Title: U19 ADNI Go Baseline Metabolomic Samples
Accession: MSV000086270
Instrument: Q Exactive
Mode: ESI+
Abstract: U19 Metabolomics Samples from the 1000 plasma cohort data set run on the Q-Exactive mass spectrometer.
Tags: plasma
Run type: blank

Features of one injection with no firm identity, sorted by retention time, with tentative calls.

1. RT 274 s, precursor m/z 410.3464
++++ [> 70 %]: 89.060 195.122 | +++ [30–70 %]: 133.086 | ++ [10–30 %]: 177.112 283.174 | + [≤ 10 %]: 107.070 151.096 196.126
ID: C21H48NO6+; most likely C21H44O6 as [M+NH4]+. No structure assigned.
Peaks:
  107.070 = C4H11O3+
  151.096 = C6H15O4+
  195.122 = C8H19O5+

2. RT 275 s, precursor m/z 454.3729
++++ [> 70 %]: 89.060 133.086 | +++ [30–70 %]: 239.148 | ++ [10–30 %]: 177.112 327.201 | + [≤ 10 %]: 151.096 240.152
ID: Tentatively CCCCCCCCCCCOCCOCCOCCOCCOCCOCCO or a related isomer (C23H48O7, [M+NH4]+).
Peaks:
  89.060 = C4H9O2+
  133.086 = C6H13O3+
  151.096 = C6H15O4+
  177.112 = C8H17O4+
  239.148 = C10H23O6+

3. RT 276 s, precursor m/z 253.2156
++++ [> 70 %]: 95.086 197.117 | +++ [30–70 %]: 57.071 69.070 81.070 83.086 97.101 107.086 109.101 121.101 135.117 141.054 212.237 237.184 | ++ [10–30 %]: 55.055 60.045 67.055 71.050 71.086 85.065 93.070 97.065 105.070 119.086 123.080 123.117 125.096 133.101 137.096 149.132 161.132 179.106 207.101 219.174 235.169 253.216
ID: The ion is C16H29O2+.
Peaks:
  55.055 = C4H7+
  57.071 = C4H9+
  67.055 = C5H7+
  69.070 = C5H9+
  71.050 = C4H7O+
  71.086 = C5H11+
  81.070 = C6H9+
  83.086 = C6H11+
  85.065 = C5H9O+
  93.070 = C7H9+
  95.086 = C7H11+
  97.065 = C6H9O+
  97.101 = C7H13+
  105.070 = C8H9+
  107.086 = C8H11+
  109.101 = C8H13+
  119.086 = C9H11+
  123.080 = C8H11O+
  125.096 = C8H13O+
  133.101 = C10H13+
  137.096 = C9H13O+
  149.132 = C11H17+
  219.174 = C15H23O+ loss of CH6O
  237.184 = C15H25O2+ loss of CH4
  253.216 = C16H29O2+ (precursor)

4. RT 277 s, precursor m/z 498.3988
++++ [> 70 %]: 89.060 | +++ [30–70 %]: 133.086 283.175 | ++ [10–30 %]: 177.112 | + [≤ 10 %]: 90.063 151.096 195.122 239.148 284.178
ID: Tentative composition C25H56NO8+.
Possible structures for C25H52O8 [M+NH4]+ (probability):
  OCCCCCCCCCCCCCOCCOCCOCCOCCOCCOCCO (in silico) 0.09
  CCCCCCCCCCCC(O)COCCOCCOCCOCCOCCOCCO (in silico) 0.03
  other 0.88
Peaks:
  89.060 = C4H9O2+
  133.086 = C6H13O3+
  151.096 = C6H15O4+
  177.112 = C8H17O4+
  195.122 = C8H19O5+
  239.148 = C10H23O6+
  283.175 = C12H27O7+

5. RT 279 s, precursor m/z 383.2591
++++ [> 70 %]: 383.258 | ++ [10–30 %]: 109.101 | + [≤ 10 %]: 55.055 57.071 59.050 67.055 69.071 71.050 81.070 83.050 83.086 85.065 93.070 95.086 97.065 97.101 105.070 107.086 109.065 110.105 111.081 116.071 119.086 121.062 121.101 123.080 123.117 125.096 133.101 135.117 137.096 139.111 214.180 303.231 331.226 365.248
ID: By mass alone: 139.111 C9H15O+, 137.096 C9H13O+, 133.101 C10H13+, 125.096 C8H13O+, 123.080 C8H11O+, 119.086 C9H11+, 116.071 C5H10NO2+, 111.081 C7H11O+, 109.101 C8H13+, 109.065 C7H9O+, 107.086 C8H11+, 105.070 C8H9+, 97.101 C7H13+, 97.065 C6H9O+, 95.086 C7H11+, 93.070 C7H9+, 85.065 C5H9O+, 83.086 C6H11+, 83.050 C5H7O+, 81.070 C6H9+.

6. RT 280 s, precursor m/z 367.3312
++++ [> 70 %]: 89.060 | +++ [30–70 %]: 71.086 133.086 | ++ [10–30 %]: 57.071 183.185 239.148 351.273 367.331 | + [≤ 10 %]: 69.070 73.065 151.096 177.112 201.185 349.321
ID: Tentative composition C22H43N2O2+.
Peaks:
  57.071 = C4H9+
  69.070 = C5H9+
  71.086 = C5H11+
  73.065 = C4H9O+
  183.185 = C11H23N2+
  201.185 = C12H25O2+
  367.331 = C22H43N2O2+ (precursor)

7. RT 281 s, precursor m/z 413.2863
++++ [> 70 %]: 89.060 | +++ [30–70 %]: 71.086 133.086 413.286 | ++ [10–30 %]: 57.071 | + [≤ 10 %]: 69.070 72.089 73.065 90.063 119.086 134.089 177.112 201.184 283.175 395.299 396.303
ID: By mass alone: 133.086 C6H13O3+, 119.086 C9H11+, 89.060 C4H9O2+, 73.065 C4H9O+, 71.086 C5H11+.

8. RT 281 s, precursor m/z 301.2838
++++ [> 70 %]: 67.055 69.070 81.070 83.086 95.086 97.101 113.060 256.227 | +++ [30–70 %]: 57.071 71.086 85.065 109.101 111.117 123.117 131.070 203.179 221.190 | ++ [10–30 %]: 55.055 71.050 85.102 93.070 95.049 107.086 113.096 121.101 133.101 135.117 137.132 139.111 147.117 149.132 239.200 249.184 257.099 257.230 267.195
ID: Precursor loses C2H7N to 256.227. By mass alone: 113.096 C7H13O+, 111.117 C8H15+, 97.101 C7H13+, 95.086 C7H11+, 95.049 C6H7O+, 93.070 C7H9+, 85.102 C6H13+, 85.065 C5H9O+, 83.086 C6H11+, 81.070 C6H9+, 71.086 C5H11+, 71.050 C4H7O+.

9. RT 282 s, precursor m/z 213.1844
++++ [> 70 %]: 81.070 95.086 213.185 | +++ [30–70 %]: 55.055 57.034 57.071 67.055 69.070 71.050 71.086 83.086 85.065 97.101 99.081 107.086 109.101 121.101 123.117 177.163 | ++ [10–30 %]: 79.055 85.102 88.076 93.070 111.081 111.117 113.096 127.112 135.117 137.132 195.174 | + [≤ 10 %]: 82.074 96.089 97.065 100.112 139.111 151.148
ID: C13H25O2+; most likely C13H24O2 as [M+H]+. No structure assigned.
Peaks:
  55.055 = C4H7+
  57.034 = C3H5O+
  57.071 = C4H9+
  67.055 = C5H7+
  69.070 = C5H9+
  71.050 = C4H7O+
  71.086 = C5H11+
  79.055 = C6H7+
  81.070 = C6H9+
  83.086 = C6H11+
  85.065 = C5H9O+
  85.102 = C6H13+
  93.070 = C7H9+
  95.086 = C7H11+
  97.065 = C6H9O+
  97.101 = C7H13+
  99.081 = C6H11O+
  107.086 = C8H11+
  109.101 = C8H13+
  111.081 = C7H11O+
  111.117 = C8H15+
  113.096 = C7H13O+
  127.112 = C8H15O+ loss of C5H10O
  137.132 = C10H17+ loss of C3H8O2
  139.111 = C9H15O+ loss of C4H10O
  151.148 = C11H19+ loss of C2H6O2
  177.163 = C13H21+ loss of 2 H2O
  195.174 = C13H23O+ loss of H2O
  213.185 = C13H25O2+ (precursor)

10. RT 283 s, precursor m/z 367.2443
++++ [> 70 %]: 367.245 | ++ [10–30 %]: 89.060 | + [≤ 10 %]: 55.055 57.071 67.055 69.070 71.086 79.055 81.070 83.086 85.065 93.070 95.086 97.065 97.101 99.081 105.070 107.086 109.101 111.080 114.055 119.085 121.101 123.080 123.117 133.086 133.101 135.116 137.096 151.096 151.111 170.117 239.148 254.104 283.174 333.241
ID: C19H36NaO5+; most likely C19H36O5 as [M+Na]+. No structure assigned. Another ion of the same compound would help confirm this.
Peaks:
  55.055 = C4H7+
  57.071 = C4H9+
  67.055 = C5H7+
  69.070 = C5H9+
  71.086 = C5H11+
  79.055 = C6H7+
  81.070 = C6H9+
  83.086 = C6H11+
  85.065 = C5H9O+
  93.070 = C7H9+
  95.086 = C7H11+
  97.065 = C6H9O+
  97.101 = C7H13+
  99.081 = C6H11O+
  105.070 = C8H9+
  107.086 = C8H11+
  109.101 = C8H13+
  111.080 = C7H11O+
  119.085 = C9H11+
  123.080 = C8H11O+
  133.101 = C10H13+
  137.096 = C9H13O+
  151.096 = C6H15O4+
  151.111 = C10H15O+
  367.245 = C19H36NaO5+ (precursor)

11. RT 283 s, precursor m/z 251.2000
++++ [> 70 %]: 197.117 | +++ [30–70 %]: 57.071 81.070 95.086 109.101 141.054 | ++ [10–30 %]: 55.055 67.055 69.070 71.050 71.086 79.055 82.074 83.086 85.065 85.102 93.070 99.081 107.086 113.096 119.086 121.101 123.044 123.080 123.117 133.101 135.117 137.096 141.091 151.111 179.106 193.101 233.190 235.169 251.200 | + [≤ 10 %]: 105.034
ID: The ion is C16H27O2+. Possibly formed in the source.
Peaks:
  55.055 = C4H7+
  57.071 = C4H9+
  67.055 = C5H7+
  69.070 = C5H9+
  71.050 = C4H7O+
  71.086 = C5H11+
  79.055 = C6H7+
  81.070 = C6H9+
  83.086 = C6H11+
  85.065 = C5H9O+
  85.102 = C6H13+
  93.070 = C7H9+
  95.086 = C7H11+
  99.081 = C6H11O+
  105.034 = C7H5O+
  107.086 = C8H11+
  109.101 = C8H13+
  113.096 = C7H13O+
  119.086 = C9H11+
  123.044 = C7H7O2+
  123.080 = C8H11O+
  133.101 = C10H13+
  137.096 = C9H13O+
  141.091 = C8H13O2+
  151.111 = C10H15O+
  179.106 = C11H15O2+ loss of C5H12
  233.190 = C16H25O+ loss of H2O
  235.169 = C15H23O2+ loss of CH4
  251.200 = C16H27O2+ (precursor)

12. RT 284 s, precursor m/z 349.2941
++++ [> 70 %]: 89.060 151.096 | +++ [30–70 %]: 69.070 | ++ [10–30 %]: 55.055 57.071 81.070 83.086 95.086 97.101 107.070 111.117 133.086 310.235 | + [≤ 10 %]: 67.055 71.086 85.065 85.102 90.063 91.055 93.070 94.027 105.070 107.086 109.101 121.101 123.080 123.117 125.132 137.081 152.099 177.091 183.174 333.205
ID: Tentatively 2-[2-[2-(2-undecoxyethoxy)ethoxy]ethoxy]ethanol, CCCCCCCCCCCOCCOCCOCCOCCO or a related isomer (C19H40O5, [M+H]+).
Peaks:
  55.055 = C4H7+
  57.071 = C4H9+
  67.055 = C5H7+
  69.070 = C5H9+
  71.086 = C5H11+
  81.070 = C6H9+
  83.086 = C6H11+
  85.065 = C5H9O+
  85.102 = C6H13+
  91.055 = C7H7+
  93.070 = C7H9+
  95.086 = C7H11+
  97.101 = C7H13+
  105.070 = C8H9+
  107.070 = C4H11O3+
  107.086 = C8H11+
  109.101 = C8H13+
  111.117 = C8H15+
  123.080 = C8H11O+
  125.132 = C9H17+
  137.081 = C5H13O4+
  151.096 = C6H15O4+
  183.174 = C12H23O+

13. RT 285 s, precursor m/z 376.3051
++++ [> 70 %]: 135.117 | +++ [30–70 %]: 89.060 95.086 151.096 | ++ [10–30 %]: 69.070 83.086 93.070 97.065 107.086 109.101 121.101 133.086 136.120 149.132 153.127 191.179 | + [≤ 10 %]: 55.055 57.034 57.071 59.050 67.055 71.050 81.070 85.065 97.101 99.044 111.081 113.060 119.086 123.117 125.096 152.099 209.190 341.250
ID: C20H42NO5+; most likely C20H38O5 as [M+NH4]+. No structure assigned.
Peaks:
  55.055 = C4H7+
  57.034 = C3H5O+
  57.071 = C4H9+
  59.050 = C3H7O+
  67.055 = C5H7+
  69.070 = C5H9+
  71.050 = C4H7O+
  81.070 = C6H9+
  83.086 = C6H11+
  85.065 = C5H9O+
  93.070 = C7H9+
  95.086 = C7H11+
  97.065 = C6H9O+
  97.101 = C7H13+
  99.044 = C5H7O2+
  107.086 = C8H11+
  109.101 = C8H13+
  111.081 = C7H11O+
  113.060 = C6H9O2+
  119.086 = C9H11+
  125.096 = C8H13O+
  149.132 = C11H17+
  151.096 = C6H15O4+
  153.127 = C10H17O+
  191.179 = C14H23+

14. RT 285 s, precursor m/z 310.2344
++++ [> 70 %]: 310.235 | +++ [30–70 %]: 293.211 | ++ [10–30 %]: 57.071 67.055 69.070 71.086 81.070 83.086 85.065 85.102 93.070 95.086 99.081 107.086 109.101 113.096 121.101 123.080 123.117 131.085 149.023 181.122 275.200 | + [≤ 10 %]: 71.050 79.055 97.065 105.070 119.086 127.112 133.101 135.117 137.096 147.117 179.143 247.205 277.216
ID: The ion is C16H33NNaO3+. Class: Fatty Acyls. Another ion of the same compound would help confirm this.
Peaks:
  57.071 = C4H9+
  67.055 = C5H7+
  69.070 = C5H9+
  71.050 = C4H7O+
  71.086 = C5H11+
  79.055 = C6H7+
  81.070 = C6H9+
  83.086 = C6H11+
  85.065 = C5H9O+
  85.102 = C6H13+
  93.070 = C7H9+
  95.086 = C7H11+
  97.065 = C6H9O+
  99.081 = C6H11O+
  105.070 = C8H9+
  107.086 = C8H11+
  109.101 = C8H13+
  113.096 = C7H13O+
  119.086 = C9H11+
  123.080 = C8H11O+
  127.112 = C8H15O+
  131.085 = C10H11+
  133.101 = C10H13+
  137.096 = C9H13O+
  147.117 = C11H15+
  310.235 = C16H33NNaO3+ (precursor)

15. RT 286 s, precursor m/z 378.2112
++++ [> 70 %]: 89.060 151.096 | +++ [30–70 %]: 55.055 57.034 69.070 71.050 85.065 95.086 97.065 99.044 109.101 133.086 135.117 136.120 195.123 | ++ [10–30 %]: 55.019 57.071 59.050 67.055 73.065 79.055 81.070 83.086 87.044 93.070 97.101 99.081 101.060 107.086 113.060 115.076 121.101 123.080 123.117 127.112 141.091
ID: C17H32NO8+; most likely C17H28O8 as [M+NH4]+. No structure assigned.
Possible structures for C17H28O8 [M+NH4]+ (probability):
  C(OCC(COCC1CO1)(COCC1CO1)COCC1CO1)C1CO1 0.37
  other 0.63
Peaks:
  55.019 = C3H3O+
  55.055 = C4H7+
  57.034 = C3H5O+
  57.071 = C4H9+
  59.050 = C3H7O+
  67.055 = C5H7+
  69.070 = C5H9+
  71.050 = C4H7O+
  73.065 = C4H9O+
  79.055 = C6H7+
  81.070 = C6H9+
  83.086 = C6H11+
  85.065 = C5H9O+
  87.044 = C4H7O2+
  89.060 = C4H9O2+
  93.070 = C7H9+
  95.086 = C7H11+
  97.065 = C6H9O+
  97.101 = C7H13+
  99.044 = C5H7O2+
  99.081 = C6H11O+
  101.060 = C5H9O2+
  107.086 = C8H11+
  109.101 = C8H13+
  113.060 = C6H9O2+
  115.076 = C6H11O2+
  123.080 = C8H11O+
  127.112 = C8H15O+
  133.086 = C6H13O3+
  141.091 = C8H13O2+
  151.096 = C6H15O4+
  195.123 = C8H19O5+

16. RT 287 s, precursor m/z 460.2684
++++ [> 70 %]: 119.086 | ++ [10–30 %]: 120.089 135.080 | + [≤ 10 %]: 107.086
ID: Tentative formulas, best first: C26H38NO6+, score 0.74. Assuming C26H38NO6+: peaks explained: 135.080 C9H11O+, 119.086 C9H11+, 107.086 C8H11+. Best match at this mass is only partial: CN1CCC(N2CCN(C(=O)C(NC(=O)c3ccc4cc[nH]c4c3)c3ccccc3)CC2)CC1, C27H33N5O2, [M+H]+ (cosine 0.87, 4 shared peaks).
